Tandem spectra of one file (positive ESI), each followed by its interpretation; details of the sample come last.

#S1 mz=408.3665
strong (>30%): 133.0848 391.3401 [C22H47O5+ loss of NH3]
medium (5-30%): 107.0686 [C4H11O3+] 285.2786 392.3441
weak (<5%): 347.3131 [C20H43O4+ loss of C2H7NO]
What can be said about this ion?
[M+NH4]+ of C22H46O5; a weak lead is 2-[2-[2-(2-tetradecoxyethoxy)ethoxy]ethoxy]ethanol, CCCCCCCCCCCCCCOCCOCCOCCOCCO or something close to it. Likely class: Organooxygen compounds. Elutes at 30.7 min.
Structure candidates for C22H46O5 [M+NH4]+, most likely first: 2-[2-[2-(2-tetradecoxyethoxy)ethoxy]ethoxy]ethanol, CCCCCCCCCCCCCCOCCOCCOCCOCCO: 0.61; something else: 0.39

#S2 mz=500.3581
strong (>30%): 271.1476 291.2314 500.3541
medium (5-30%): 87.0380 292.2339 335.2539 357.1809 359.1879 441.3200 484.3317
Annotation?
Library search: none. No confident formula. Elutes at 28.5 min.

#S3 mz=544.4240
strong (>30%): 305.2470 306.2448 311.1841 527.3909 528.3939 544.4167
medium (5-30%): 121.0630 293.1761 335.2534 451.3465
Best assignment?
Ion formula probably C30H58NO7+. Some main peaks are unassigned, so the spectrum may be mixed. Elutes at 29.0 min.

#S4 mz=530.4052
strong (>30%): 291.2299 [C19H31O2+] 311.1832 513.3750 [C29H53O7+ loss of NH3]
medium (5-30%): 121.0648 [C8H9O+] 271.1516 [C14H23O5+] 287.2330 [C20H31O+] 292.2330 293.1735 331.2594 514.3825
Which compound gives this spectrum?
Ion formula probably C29H56NO7+. Elutes at 28.2 min.

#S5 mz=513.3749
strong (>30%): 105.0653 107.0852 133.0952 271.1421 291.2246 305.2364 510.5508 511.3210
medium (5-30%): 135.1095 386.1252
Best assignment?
Ion formula probably C29H53O7+. Another ion of the same compound would help confirm this. Some main peaks are unassigned, so the spectrum may be mixed. Elutes at 28.2 min.

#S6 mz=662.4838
strong (>30%): 569.4023 [C32H57O8+ loss of C3H11NO2] 645.4550 [C35H65O10+ loss of NH3] 662.4791 [C35H68NO10+ (precursor)]
medium (5-30%): 121.0637 [C8H9O+] 291.2301 [C19H31O2+] 317.2462 [C21H33O2+] 335.2579 [C21H35O3+] 443.2631 570.4061 646.4607
What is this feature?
Likely formula C35H64O10 ([M+NH4]+, ion C35H68NO10+). Elutes at 27.7 min.

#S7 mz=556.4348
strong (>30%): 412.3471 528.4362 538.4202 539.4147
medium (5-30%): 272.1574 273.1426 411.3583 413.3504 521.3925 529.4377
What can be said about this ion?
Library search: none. No confident formula. Neutral losses: H2O to 538.4202, CO to 528.4362, H2O + NH3 to 521.3925. Elutes at 28.8 min.

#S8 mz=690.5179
strong (>30%): 673.4818 [C37H69O10+ loss of NH3] 690.5111 [C37H72NO10+ (precursor)]
medium (5-30%): 305.2455 [C20H33O2+] 335.2581 [C21H35O3+] 337.1996 [C19H29O5+] 355.2093 [C19H31O6+] 481.3503 482.3500 539.3906 674.4879
Best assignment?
Ion formula probably C37H72NO10+. Elutes at 29.7 min.

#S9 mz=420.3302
strong (>30%): 101.0552 171.1382 [C10H19O2+]
medium (5-30%): 109.0962 129.0893 [C7H13O2+] 149.0223 172.1428
weak (<5%): 99.0400
Annotation?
Ion formula probably C22H46NO6+. Elutes at 29.8 min.
Structure candidates for C22H42O6 [M+NH4]+, most likely first: Triethylene glycol bis(2-ethylhexanoate), CCCCC(CC)C(=O)OCCOCCOCCOC(=O)C(CC)CCCC: 0.30; something else: 0.70

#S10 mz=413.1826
strong (>30%): 273.0283 [C12H11NaO4P+] 413.1810 [C22H31NaO4P+ (precursor)]
medium (5-30%): 97.0842 100.0724 271.1390 [C12H25NaO3P+] 314.0525 354.3334 355.1929 356.1804 411.3115
What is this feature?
Likely formula C22H31O4P ([M+Na]+, ion C22H31NaO4P+). Likely class: Organic phosphoric acids and derivatives. Another ion of the same compound would help confirm this. Elutes at 29.6 min.

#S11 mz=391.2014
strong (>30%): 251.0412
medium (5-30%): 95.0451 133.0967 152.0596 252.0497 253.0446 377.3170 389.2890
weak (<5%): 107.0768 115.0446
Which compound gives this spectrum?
Ion formula probably C22H32O4P+. Some main peaks are unassigned, so the spectrum may be mixed. Elutes at 29.5 min.

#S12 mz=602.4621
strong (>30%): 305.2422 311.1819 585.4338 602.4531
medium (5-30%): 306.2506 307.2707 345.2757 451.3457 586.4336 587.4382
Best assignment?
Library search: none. No confident formula. Neutral losses: NH3 to 585.4338. Elutes at 29.8 min.

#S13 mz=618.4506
strong (>30%): 291.2326 [C19H31O2+] 525.3740 [C30H53O7+ loss of C3H11NO2] 601.4269 [C33H61O9+ loss of NH3] 618.4489 [C33H64NO9+ (precursor)]
medium (5-30%): 121.0611 335.2610 399.2340 526.3895 [C26H56NO9+ loss of C7H8] 543.3866 [C30H55O8+ loss of C3H9NO] 602.4361
Best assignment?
Ion formula probably C33H64NO9+. This scan alone may not settle the call. Elutes at 27.5 min.

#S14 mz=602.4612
strong (>30%): 305.2449 [C20H33O2+] 311.1841 [C17H27O5+] 451.3367 585.4398 [C33H61O8+ loss of NH3] 586.4348 [C32H60NO8+ loss of CH4] 602.4648 [C33H64NO8+ (precursor)]
medium (5-30%): 293.1736 [C17H25O4+] 306.2525 312.1842 345.2827
What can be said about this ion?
Ion formula probably C33H64NO8+. Elutes at 30.0 min.

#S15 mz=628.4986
strong (>30%): 611.4701 [C32H67O10+ loss of NH3] 612.4717 628.4969 [C32H70NO10+ (precursor)]
medium (5-30%): 133.0849 [C6H13O3+] 285.2765 [C18H37O2+] 329.3016 [C20H41O3+] 415.2493 [C18H39O10+] 416.2555 613.4766
weak (<5%): 309.1888 [C14H29O7+]
What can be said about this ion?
Ion formula probably C32H70NO10+. Likely class: Organooxygen compounds. Elutes at 30.3 min.

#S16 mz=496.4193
strong (>30%): 283.1737 [C12H27O7+] 479.3915 [C26H55O7+ loss of NH3] 494.5610
medium (5-30%): 133.0854 284.1796 285.2751 329.3053 435.3699 [C24H51O6+ loss of C2H7NO] 480.3944
weak (<5%): 481.4007
What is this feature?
Likely formula C26H54O7 ([M+NH4]+, ion C26H58NO7+). Likely class: Organooxygen compounds. Elutes at 30.5 min.
Structure candidates for C26H54O7 [M+NH4]+, most likely first: 3,6,9,12,15,18-Hexaoxadotriacontan-1-ol, CCCCCCCCCCCCCCOCCOCCOCCOCCOCCOCCO: 0.48; something else: 0.52

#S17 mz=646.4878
strong (>30%): 495.3652 629.4572 [C35H65O9+ loss of NH3] 646.4835 [C35H68NO9+ (precursor)]
medium (5-30%): 291.2329 [C19H31O2+] 311.1838 [C17H27O5+] 331.2603 [C22H35O2+] 349.2687 [C22H37O3+] 355.2079 437.3208 630.4600
What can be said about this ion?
Ion formula probably C35H68NO9+. Elutes at 29.8 min.

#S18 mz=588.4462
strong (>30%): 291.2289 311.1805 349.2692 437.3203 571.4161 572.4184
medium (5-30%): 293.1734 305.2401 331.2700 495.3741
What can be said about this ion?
Ion formula probably C32H62NO8+. Elutes at 28.7 min.

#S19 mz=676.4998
strong (>30%): 525.3757 659.4698 [C36H67O10+ loss of NH3] 676.4959 [C36H70NO10+ (precursor)]
medium (5-30%): 121.0654 [C8H9O+] 291.2289 [C19H31O2+] 313.1995 [C17H29O5+] 399.2339 526.3788 583.4173 [C33H59O8+ loss of C3H11NO2] 660.4716
Best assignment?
Ion formula probably C36H70NO10+. Elutes at 28.7 min.

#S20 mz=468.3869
strong (>30%): 283.1734 [C12H27O7+] 451.3600 [C24H51O7+ loss of NH3]
medium (5-30%): 133.0837 284.1793 301.2722 363.3056 [C20H43O5+] 407.3325 [C22H47O6+ loss of C2H7NO] 452.3617
weak (<5%): 453.3641
Identity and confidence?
[M+NH4]+ of C24H50O7; a weak lead is Hexaethylene glycol monododecyl ether, CCCCCCCCCCCCOCCOCCOCCOCCOCCOCCO or something close to it. Likely class: Organooxygen compounds. Elutes at 27.3 min.
Structure candidates for C24H50O7 [M+NH4]+, most likely first: Hexaethylene glycol monododecyl ether, CCCCCCCCCCCCOCCOCCOCCOCCOCCOCCO: 0.68; something else: 0.32

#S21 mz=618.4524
strong (>30%): 291.2302 [C19H31O2+] 399.2364 525.3777 [C30H53O7+ loss of C3H11NO2] 601.4250 [C33H61O9+ loss of NH3] 602.4293
medium (5-30%): 121.0627 [C8H9O+] 313.2038 335.2563 [C21H35O3+] 447.2502 526.3759
Best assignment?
Ion formula probably C33H64NO9+. Elutes at 27.6 min.

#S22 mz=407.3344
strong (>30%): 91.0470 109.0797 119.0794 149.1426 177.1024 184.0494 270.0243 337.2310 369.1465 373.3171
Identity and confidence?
Ion formula probably C22H47O6+. Another ion of the same compound would help confirm this. Some main peaks are unassigned, so the spectrum may be mixed. Elutes at 27.4 min.

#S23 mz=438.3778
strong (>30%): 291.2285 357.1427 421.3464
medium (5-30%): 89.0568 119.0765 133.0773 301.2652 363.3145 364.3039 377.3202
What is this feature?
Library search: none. No confident formula. Neutral losses: NH3 to 421.3464. Elutes at 28.6 min.

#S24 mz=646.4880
strong (>30%): 291.2286 [C19H31O2+] 311.1834 [C17H27O5+] 437.3229 495.3615 629.4570 [C35H65O9+ loss of NH3] 646.4830 [C35H68NO9+ (precursor)]
medium (5-30%): 331.2629 [C22H35O2+] 349.2725 [C22H37O3+] 355.2051 630.4622
Identity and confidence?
Ion formula probably C35H68NO9+. Elutes at 30.0 min.

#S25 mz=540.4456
strong (>30%): 327.1994 [C14H31O8+] 523.4172 [C28H59O8+ loss of NH3]
medium (5-30%): 133.0837 285.2770 [C18H37O2+] 328.2007 329.3030 479.3892 [C26H55O7+ loss of C2H7NO] 524.4211 540.4438 [C28H62NO8+ (precursor)]
weak (<5%): 435.3654 [C24H51O6+]
What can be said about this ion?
[M+NH4]+ of C28H58O8; a weak lead is CCCCCCCCCCCCCCOCCOCCOCCOCCOCCOCCOCCO or something close to it. Likely class: Organooxygen compounds. Elutes at 30.5 min.
Structure candidates for C28H58O8 [M+NH4]+, most likely first: CCCCCCCCCCCCCCOCCOCCOCCOCCOCCOCCOCCO: 0.66; something else: 0.34

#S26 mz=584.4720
strong (>30%): 371.2258 [C16H35O9+] 567.4441 [C30H63O9+ loss of NH3] 568.4462 584.4701 [C30H66NO9+ (precursor)]
medium (5-30%): 133.0839 [C6H13O3+] 285.2773 [C18H37O2+] 329.3030 479.3857 569.4512
weak (<5%): 286.2773
Annotation?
[M+NH4]+ of C30H62O9; a weak lead is CCCCCCCCCCCCCCOCCOCCOCCOCCOCCOCCOCCOCCO or something close to it. Likely class: Organooxygen compounds. Elutes at 30.3 min.
Structure candidates for C30H62O9 [M+NH4]+, most likely first: CCCCCCCCCCCCCCOCCOCCOCCOCCOCCOCCOCCOCCO: 0.56; something else: 0.44

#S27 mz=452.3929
strong (>30%): 435.3645 [C24H51O6+ loss of NH3]
medium (5-30%): 133.0844 285.2766 329.2974 391.3377 [C22H47O5+ loss of C2H7NO] 436.3683
Annotation?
[M+NH4]+ of C24H50O6; a weak lead is CCCCCCCCCCCCCCOCCOCCOCCOCCOCCO or something close to it. Likely class: Organooxygen compounds. Elutes at 30.6 min.
Structure candidates for C24H50O6 [M+NH4]+, most likely first: CCCCCCCCCCCCCCOCCOCCOCCOCCOCCO: 0.63; something else: 0.37

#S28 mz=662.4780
strong (>30%): 662.4730 [C35H68NO10+ (precursor)]
medium (5-30%): 291.2326 [C19H31O2+] 335.2549 [C21H35O3+] 357.1474 511.3623 529.3727 [C29H53O8+] 569.4001 [C32H57O8+ loss of C3H11NO2] 570.4050 645.4523 [C35H65O10+ loss of NH3] 646.4570 [C34H64NO10+ loss of CH4]
Best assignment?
Ion formula probably C35H68NO10+. Elutes at 27.6 min.

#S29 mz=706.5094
strong (>30%): 706.5043 [C37H72NO11+ (precursor)]
medium (5-30%): 291.2332 [C19H31O2+] 613.4308 [C34H61O9+ loss of C3H11NO2] 614.4284 689.4800 [C37H69O11+ loss of NH3] 690.4833
weak (<5%): 121.0649 [C8H9O+] 335.2556 [C21H35O3+] 487.2908 555.3846
What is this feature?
Ion formula probably C37H72NO11+. Elutes at 27.5 min.

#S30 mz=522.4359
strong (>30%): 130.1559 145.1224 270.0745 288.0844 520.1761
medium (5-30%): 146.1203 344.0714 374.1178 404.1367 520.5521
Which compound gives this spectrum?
The ion is C28H60NO7+. This scan alone may not settle the call. Some main peaks are unassigned, so the spectrum may be mixed. Elutes at 29.5 min.

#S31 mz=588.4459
strong (>30%): 291.2284 [C19H31O2+] 311.1847 [C17H27O5+] 331.2608 437.3243 571.4174 [C32H59O8+ loss of NH3] 588.4416 [C32H62NO8+ (precursor)]
medium (5-30%): 121.0639 [C8H9O+] 293.1762 495.3659 [C29H51O6+ loss of C3H11NO2] 572.4226
What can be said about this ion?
Ion formula probably C32H62NO8+. Elutes at 29.1 min.

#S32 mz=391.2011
strong (>30%): 251.0439 [C12H12O4P+]
medium (5-30%): 95.0446 152.0581 153.0641 252.0445 292.0625
weak (<5%): 389.2407
What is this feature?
[M+H]+ of C22H31O4P; a weak lead is Isodecyl diphenyl phosphate, CC(C)CCCCCCCOP(=O)(Oc1ccccc1)Oc1ccccc1 or something close to it. This scan alone may not settle the call. Elutes at 29.6 min.
Structure candidates for C22H31O4P [M+H]+, most likely first: Isodecyl diphenyl phosphate, CC(C)CCCCCCCOP(=O)(Oc1ccccc1)Oc1ccccc1: 0.32; 3,7-dimethyloctyl diphenyl phosphate, CC(C)CCCC(C)CCOP(=O)(Oc1ccccc1)Oc1ccccc1: 0.05; decyl diphenyl phosphate, CCCCCCCCCCOP(=O)(Oc1ccccc1)Oc1ccccc1: 0.03; something else: 0.60

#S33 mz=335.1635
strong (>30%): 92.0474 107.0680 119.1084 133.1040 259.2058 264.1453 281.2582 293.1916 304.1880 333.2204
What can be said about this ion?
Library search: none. No confident formula. Small ions: 107.0680 C4H11O3+. Elutes at 28.0 min.

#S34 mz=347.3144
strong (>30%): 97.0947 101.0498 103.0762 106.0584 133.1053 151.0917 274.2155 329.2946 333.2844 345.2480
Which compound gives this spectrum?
The ion is C20H43O4+. Another ion of the same compound would help confirm this. Elutes at 30.7 min.

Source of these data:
Source: Bacteria (unidentified marine isolate)
Mass spectrometer: micrOTOF-Q II
Method: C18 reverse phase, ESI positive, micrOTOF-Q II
Medium: A1 liquid medium
Material: bacterial culture extract
Insecticidal activity class: C
Extract: ethyl acetate
Project: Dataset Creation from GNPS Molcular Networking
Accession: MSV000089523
